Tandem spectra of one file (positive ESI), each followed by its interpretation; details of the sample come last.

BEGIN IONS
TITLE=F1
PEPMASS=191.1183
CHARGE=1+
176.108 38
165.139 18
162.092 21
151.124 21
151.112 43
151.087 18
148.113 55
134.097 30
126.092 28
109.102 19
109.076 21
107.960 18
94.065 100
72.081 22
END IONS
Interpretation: Ion formula probably C11H15N2O+. RT = 3.3 min.
Peak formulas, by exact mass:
- 72.081 = C4H10N+ loss of C7H5NO
- 94.065 = C6H8N+ loss of C5H7NO
- 109.076 = C6H9N2+ loss of C5H6O
- 109.102 = C8H13+ loss of C3H2N2O
- 126.092 = C7H12NO+ loss of C4H3N
- 134.097 = C9H12N+ loss of C2H3NO
- 148.113 = C10H14N+ loss of HNCO
- 151.087 = C8H11N2O+ loss of C3H4
- 151.112 = C10H15O+ loss of CN2
- 162.092 = C10H12NO+ loss of CH3N

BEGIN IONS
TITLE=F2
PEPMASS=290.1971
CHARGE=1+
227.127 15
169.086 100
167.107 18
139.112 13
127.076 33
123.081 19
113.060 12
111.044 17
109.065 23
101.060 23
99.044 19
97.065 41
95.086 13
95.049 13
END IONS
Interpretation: Ion C14H28NO5+, likely [M+NH4]+ of C14H24O5; structure open. RT = 3.3 min.
Peak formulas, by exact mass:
- 95.049 = C6H7O+ loss of C8H21NO4
- 95.086 = C7H11+ loss of C7H17NO5
- 97.065 = C6H9O+ loss of C8H19NO4
- 99.044 = C5H7O2+ loss of C9H21NO3
- 101.060 = C5H9O2+ loss of C9H19NO3
- 109.065 = C7H9O+ loss of C7H19NO4
- 111.044 = C6H7O2+ loss of C8H21NO3
- 113.060 = C6H9O2+ loss of C8H19NO3
- 123.081 = C8H11O+ loss of C6H17NO4
- 127.076 = C7H11O2+ loss of C7H17NO3
- 139.112 = C9H15O+ loss of C5H13NO4
- 227.127 = C12H19O4+ loss of C2H9NO

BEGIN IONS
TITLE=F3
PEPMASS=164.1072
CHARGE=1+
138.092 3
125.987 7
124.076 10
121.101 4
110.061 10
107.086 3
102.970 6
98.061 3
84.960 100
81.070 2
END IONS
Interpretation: Composition C10H14NO+; not identified further. A better scan would help confirm this. Some main peaks are unassigned, so the spectrum may be mixed. RT = 3.4 min

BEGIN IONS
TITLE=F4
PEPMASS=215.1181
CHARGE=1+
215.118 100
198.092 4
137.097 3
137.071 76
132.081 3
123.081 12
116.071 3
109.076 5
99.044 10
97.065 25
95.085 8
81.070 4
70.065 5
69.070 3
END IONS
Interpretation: [M+H]+ of C13H14N2O; a weak lead is Butrepyrazinone, Cc1nc(Cc2ccccc2)c(=O)[nH]c1C or something close to it. RT = 3.4 min.
Peak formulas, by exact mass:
- 69.070 = C5H9+ loss of C8H6N2O
- 70.065 = C4H8N+ loss of C9H7NO
- 81.070 = C6H9+ loss of C7H6N2O
- 95.085 = C7H11+ loss of C6H4N2O
- 97.065 = C6H9O+ loss of C7H6N2
- 109.076 = C6H9N2+ loss of C7H6O
- 123.081 = C8H11O+ loss of C5H4N2
- 137.071 = C7H9N2O+ loss of C6H6
- 137.097 = C9H13O+ loss of C4H2N2
- 198.092 = C13H12NO+ loss of NH3
- 215.118 = C13H15N2O+ (precursor)
Possible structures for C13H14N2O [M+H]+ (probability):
- Butrepyrazinone, Cc1nc(Cc2ccccc2)c(=O)[nH]c1C, p=0.39
- 5-benzyl-4,6-dimethyl-1H-pyrimidin-2-one, Cc1nc(=O)[nH]c(C)c1Cc1ccccc1, p=0.04
- something else, p=0.57

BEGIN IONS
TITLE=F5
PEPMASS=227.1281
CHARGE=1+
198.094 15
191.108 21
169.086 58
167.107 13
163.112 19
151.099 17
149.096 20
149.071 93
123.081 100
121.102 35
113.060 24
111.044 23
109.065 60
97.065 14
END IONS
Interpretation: Mass differences fit 2 H2O to 191.108, C2H4O2 to 167.107, CH2O2 + H2O to 163.112. By mass alone: 149.096 C10H13O+, 123.081 C8H11O+, 121.102 C9H13+, 113.060 C6H9O2+, 111.044 C6H7O2+, 109.065 C7H9O+, 97.065 C6H9O+. RT = 3.4 min

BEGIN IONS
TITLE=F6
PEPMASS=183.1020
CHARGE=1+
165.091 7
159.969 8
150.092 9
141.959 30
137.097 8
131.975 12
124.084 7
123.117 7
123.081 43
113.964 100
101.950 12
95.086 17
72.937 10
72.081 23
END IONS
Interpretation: Ion C10H15O3+, likely [M+H]+ of C10H14O3; structure open. Some main peaks are unassigned, so the spectrum may be mixed. RT = 3.4 min

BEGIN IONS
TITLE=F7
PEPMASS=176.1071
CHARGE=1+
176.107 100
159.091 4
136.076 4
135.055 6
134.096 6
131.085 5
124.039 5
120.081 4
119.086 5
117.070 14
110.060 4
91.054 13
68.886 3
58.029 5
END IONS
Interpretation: Ion C11H14NO+, likely [M+H]+ of C11H13NO; structure open. RT = 3.4 min.
Peak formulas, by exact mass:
- 58.029 = C2H4NO+ loss of C9H10
- 91.054 = C7H7+ loss of C4H7NO
- 110.060 = C6H8NO+ loss of C5H6
- 117.070 = C9H9+ loss of C2H5NO
- 119.086 = C9H11+ loss of C2H3NO
- 120.081 = C8H10N+ loss of C3H4O
- 131.085 = C10H11+ loss of CH3NO
- 134.096 = C9H12N+ loss of C2H2O
- 136.076 = C8H10NO+ loss of C3H4
- 176.107 = C11H14NO+ (precursor)

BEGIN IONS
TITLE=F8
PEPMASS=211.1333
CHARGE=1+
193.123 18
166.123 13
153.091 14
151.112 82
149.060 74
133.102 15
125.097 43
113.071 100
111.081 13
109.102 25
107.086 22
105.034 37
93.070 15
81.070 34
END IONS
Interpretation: Ion C12H19O3+, likely [M+H]+ of C12H18O3; structure open. RT = 3.4 min.
Peak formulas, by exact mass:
- 81.070 = C6H9+ loss of C6H10O3
- 93.070 = C7H9+ loss of C5H10O3
- 105.034 = C7H5O+ loss of C5H14O2
- 107.086 = C8H11+ loss of C4H8O3
- 109.102 = C8H13+ loss of C4H6O3
- 111.081 = C7H11O+ loss of C5H8O2
- 125.097 = C8H13O+ loss of C4H6O2
- 133.102 = C10H13+ loss of C2H6O3
- 149.060 = C9H9O2+ loss of C3H10O
- 151.112 = C10H15O+ loss of C2H4O2
- 153.091 = C9H13O2+ loss of C3H6O
- 193.123 = C12H17O2+ loss of H2O

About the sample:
Species: Homo sapiens
Mass spectrometer: Q Exactive
Sample: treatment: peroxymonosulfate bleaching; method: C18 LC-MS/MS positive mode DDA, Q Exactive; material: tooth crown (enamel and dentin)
Project: phase 3 300 human teeth samples
Tags: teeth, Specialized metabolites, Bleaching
